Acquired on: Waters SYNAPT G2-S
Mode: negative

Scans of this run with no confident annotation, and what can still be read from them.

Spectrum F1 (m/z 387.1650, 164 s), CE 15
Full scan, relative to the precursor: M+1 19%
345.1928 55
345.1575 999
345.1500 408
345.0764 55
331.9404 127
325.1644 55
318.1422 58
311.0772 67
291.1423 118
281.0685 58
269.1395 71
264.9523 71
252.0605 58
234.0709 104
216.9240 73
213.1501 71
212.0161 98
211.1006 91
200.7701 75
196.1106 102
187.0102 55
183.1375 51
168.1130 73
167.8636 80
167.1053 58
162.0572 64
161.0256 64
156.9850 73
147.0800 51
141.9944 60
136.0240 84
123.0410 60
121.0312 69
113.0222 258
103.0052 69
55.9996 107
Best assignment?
Tentative composition C18H27O9-. A better scan would help confirm this.

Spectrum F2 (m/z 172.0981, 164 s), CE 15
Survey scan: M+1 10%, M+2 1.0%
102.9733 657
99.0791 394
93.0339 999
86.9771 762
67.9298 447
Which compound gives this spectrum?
Likely formula C8H15NO3 ([M-H]-, ion C8H14NO3-). Much of the strong signal is not assigned to this ion.

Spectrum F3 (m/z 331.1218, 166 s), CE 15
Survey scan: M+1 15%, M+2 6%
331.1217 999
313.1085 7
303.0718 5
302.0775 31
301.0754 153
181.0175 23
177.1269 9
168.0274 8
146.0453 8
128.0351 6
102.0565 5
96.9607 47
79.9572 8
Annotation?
Tentative composition C15H23O6S-. (p = 0.69).
Peaks: 96.9607 HO4S-; 181.0175 C5H9O5S-; 301.0754 C13H17O6S- (loss of C2H6); 331.1217 C15H23O6S- (precursor)

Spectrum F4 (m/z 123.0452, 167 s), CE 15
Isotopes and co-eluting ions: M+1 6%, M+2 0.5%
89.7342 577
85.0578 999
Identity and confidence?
Ion formula C7H7O2-; adduct and structure open. May be an in-source fragment. Much of the strong signal is not assigned to this ion.

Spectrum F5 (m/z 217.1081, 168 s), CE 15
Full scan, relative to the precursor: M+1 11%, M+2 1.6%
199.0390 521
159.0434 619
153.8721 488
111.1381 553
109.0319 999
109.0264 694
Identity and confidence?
Tentative composition C10H17O5-. A better scan would help confirm this. Much of the strong signal is not assigned to this ion.

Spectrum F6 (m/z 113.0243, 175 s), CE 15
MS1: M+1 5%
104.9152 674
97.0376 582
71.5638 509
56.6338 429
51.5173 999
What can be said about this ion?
Tentative composition C5H5O3-. A better scan would help confirm this. Much of the strong signal is not assigned to this ion.

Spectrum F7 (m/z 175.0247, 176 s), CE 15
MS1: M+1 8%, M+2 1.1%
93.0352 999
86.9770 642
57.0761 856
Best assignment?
Tentative composition C6H7O6-. May be an in-source fragment. Much of the strong signal is not assigned to this ion.

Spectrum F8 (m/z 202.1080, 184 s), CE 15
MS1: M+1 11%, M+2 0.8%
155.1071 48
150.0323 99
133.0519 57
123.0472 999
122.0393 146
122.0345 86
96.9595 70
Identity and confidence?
Tentative composition C9H16NO4-. This ion alone may not settle the call. Much of the strong signal is not assigned to this ion.
